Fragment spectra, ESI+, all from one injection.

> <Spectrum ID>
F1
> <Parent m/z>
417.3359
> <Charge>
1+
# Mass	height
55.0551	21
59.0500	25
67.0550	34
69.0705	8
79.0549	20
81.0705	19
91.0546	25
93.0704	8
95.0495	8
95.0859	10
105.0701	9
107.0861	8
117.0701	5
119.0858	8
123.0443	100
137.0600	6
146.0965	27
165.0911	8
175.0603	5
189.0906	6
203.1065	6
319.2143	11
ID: Likely formula C27H44O3 ([M+H]+, ion C27H45O3+). RT = 602 s CE 60.
Peak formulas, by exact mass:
55.0551 C4H7+
59.0500 C3H7O+
67.0550 C5H7+
69.0705 C5H9+
79.0549 C6H7+
81.0705 C6H9+
91.0546 C7H7+
93.0704 C7H9+
95.0495 C6H7O+
95.0859 C7H11+
105.0701 C8H9+
107.0861 C8H11+
117.0701 C9H9+
119.0858 C9H11+
123.0443 C7H7O2+
137.0600 C8H9O2+
165.0911 C10H13O2+

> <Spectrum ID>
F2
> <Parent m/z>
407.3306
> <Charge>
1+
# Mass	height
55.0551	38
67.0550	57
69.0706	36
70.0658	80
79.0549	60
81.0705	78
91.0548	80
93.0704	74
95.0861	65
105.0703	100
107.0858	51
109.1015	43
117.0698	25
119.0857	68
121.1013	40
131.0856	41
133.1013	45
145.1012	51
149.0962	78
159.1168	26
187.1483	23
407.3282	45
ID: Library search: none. No confident formula. Small ions: 133.1013 C10H13+, 131.0856 C10H11+, 121.1013 C9H13+, 119.0857 C9H11+, 109.1015 C8H13+, 107.0858 C8H11+, 105.0703 C8H9+, 95.0861 C7H11+, 93.0704 C7H9+, 91.0548 C7H7+, 81.0705 C6H9+, 79.0549 C6H7+, 70.0658 C4H8N+, 69.0706 C5H9+. Commonly read as 91.0548 (benzyl or tropylium), 70.0658 (proline immonium), though other structures fit. RT = 632 s CE 60.

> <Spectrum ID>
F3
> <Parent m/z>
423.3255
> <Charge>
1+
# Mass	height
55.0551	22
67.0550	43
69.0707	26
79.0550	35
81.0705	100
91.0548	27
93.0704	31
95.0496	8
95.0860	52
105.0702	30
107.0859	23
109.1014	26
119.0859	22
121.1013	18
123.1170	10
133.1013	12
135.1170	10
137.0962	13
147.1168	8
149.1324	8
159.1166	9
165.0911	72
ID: Composition C29H43O2+; not identified further. Likely class: Prenol lipids. RT = 656 s CE 60.
Peak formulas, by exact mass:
55.0551 C4H7+
67.0550 C5H7+
69.0707 C5H9+
79.0550 C6H7+
81.0705 C6H9+
91.0548 C7H7+
93.0704 C7H9+
95.0496 C6H7O+
95.0860 C7H11+
105.0702 C8H9+
107.0859 C8H11+
109.1014 C8H13+
119.0859 C9H11+
121.1013 C9H13+
123.1170 C9H15+
133.1013 C10H13+
135.1170 C10H15+
137.0962 C9H13O+
147.1168 C11H15+
149.1324 C11H17+
159.1166 C12H15+
165.0911 C10H13O2+
Ranked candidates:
Vatiquinone, CC(C)=CCCC(C)=CCCC(C)=CCCC(C)(O)CCC1=C(C)C(=O)C(C)=C(C)C1=O as [M+H-H2O]+: 30%
CC(C)=CCCC(C)=CC=CC(C)=CCCC1(C)CCc2c(C)c(O)c(C)c(C)c2O1 as [M+H]+: 30%
CC(C=CC1C(C)CCCC1(C)C)=CC=CC1(C)CCc2c(C)c(O)c(C)c(C)c2O1 as [M+H]+: 12%
something else: 28%

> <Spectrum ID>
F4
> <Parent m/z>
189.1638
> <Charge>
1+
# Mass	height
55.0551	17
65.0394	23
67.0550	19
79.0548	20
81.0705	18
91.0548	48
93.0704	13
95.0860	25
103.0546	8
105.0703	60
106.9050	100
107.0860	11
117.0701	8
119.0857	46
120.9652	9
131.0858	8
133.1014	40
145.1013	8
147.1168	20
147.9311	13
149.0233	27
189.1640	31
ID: Composition C14H21+; not identified further. RT = 660 s CE 60.
Peak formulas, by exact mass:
55.0551 C4H7+
65.0394 C5H5+
67.0550 C5H7+
79.0548 C6H7+
81.0705 C6H9+
91.0548 C7H7+
93.0704 C7H9+
95.0860 C7H11+
103.0546 C8H7+
105.0703 C8H9+
107.0860 C8H11+
117.0701 C9H9+
119.0857 C9H11+
131.0858 C10H11+
133.1014 C10H13+
145.1013 C11H13+
147.1168 C11H15+
189.1640 C14H21+ (precursor)

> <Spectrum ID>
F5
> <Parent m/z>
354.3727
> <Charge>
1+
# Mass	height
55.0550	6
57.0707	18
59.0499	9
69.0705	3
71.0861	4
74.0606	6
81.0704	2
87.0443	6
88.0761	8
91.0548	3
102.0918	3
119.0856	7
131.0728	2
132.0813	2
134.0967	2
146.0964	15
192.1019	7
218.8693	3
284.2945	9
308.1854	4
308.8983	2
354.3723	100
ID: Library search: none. No confident formula. Small ions: 134.0967 C9H12N+, 132.0813 C9H10N+, 119.0856 C9H11+, 102.0918 C5H12NO+, 91.0548 C7H7+, 88.0761 C4H10NO+, 87.0443 C4H7O2+, 81.0704 C6H9+, 74.0606 C3H8NO+, 71.0861 C5H11+, 69.0705 C5H9+. Commonly read as 91.0548 (benzyl or tropylium), though other structures fit. RT = 662 s CE 60.

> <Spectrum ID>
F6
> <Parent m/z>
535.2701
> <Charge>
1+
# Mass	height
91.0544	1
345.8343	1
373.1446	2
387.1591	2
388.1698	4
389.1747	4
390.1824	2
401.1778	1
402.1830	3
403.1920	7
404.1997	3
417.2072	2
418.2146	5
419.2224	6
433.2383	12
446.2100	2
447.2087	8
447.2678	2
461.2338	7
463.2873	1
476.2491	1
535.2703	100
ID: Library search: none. No confident formula. Small ions: 91.0544 C7H7+. RT = 720 s CE 60.

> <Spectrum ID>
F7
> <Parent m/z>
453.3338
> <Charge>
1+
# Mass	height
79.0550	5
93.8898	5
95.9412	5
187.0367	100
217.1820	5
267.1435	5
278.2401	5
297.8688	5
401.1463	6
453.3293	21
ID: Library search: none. No confident formula. RT = 722 s CE 60.

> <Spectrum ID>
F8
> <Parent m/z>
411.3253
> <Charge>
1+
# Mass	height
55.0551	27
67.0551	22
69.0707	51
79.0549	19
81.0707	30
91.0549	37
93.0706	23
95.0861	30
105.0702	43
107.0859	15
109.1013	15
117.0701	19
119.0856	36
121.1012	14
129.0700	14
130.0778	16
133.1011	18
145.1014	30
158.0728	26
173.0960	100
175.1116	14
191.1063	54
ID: Likely formula C28H42O2 ([M+H]+, ion C28H43O2+). Likely class: Steroids and steroid derivatives. RT = 748 s CE 60.
Peak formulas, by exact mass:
55.0551 C4H7+
67.0551 C5H7+
69.0707 C5H9+
79.0549 C6H7+
81.0707 C6H9+
91.0549 C7H7+
93.0706 C7H9+
95.0861 C7H11+
105.0702 C8H9+
107.0859 C8H11+
109.1013 C8H13+
117.0701 C9H9+
119.0856 C9H11+
121.1012 C9H13+
129.0700 C10H9+
130.0778 C10H10+•
133.1011 C10H13+
145.1014 C11H13+
158.0728 C11H10O+•
173.0960 C12H13O+
175.1116 C12H15O+
Ranked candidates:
CC(C)C(C)C=CC(C)C1CCC2C3=C(CCC21C)C1(C)CCC(O)CC1=CC3=O as [M+H]+: 38%
Ergosterol peroxide, CC(C)C(C)C=CC(C)C1CCC2C1(C)CCC1C23C=CC2(CC(O)CCC12C)OO3 as [M+H-H2O]+: 5%
something else: 57%

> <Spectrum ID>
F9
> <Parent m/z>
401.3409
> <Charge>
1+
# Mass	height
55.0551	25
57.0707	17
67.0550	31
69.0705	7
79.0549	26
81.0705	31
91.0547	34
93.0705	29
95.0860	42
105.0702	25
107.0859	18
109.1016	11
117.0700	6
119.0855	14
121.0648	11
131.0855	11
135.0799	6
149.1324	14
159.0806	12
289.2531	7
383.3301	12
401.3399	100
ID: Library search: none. No confident formula. Small ions: 121.0648 C8H9O+, 117.0700 C9H9+, 109.1016 C8H13+, 107.0859 C8H11+, 105.0702 C8H9+, 95.0860 C7H11+, 93.0705 C7H9+, 91.0547 C7H7+, 81.0705 C6H9+, 79.0549 C6H7+, 69.0705 C5H9+. Commonly read as 91.0547 (benzyl or tropylium), though other structures fit. RT = 780 s CE 60.

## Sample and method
Source: Rattus norvegicus
Instrument: Thermo Q Exactive Orbitrap
Time: 2 weeks
Material: feces
Treatment: Rhododendron molle extract
Dose: 0.315 g/kg body weight
Health: CCl4-induced liver fibrosis
Dataset: Bashaga Mongolian medicine anti-liver based on ' intestinal flora-tryptophan metabolism-liver axis ' Study on the mechanism of fiber action
Repository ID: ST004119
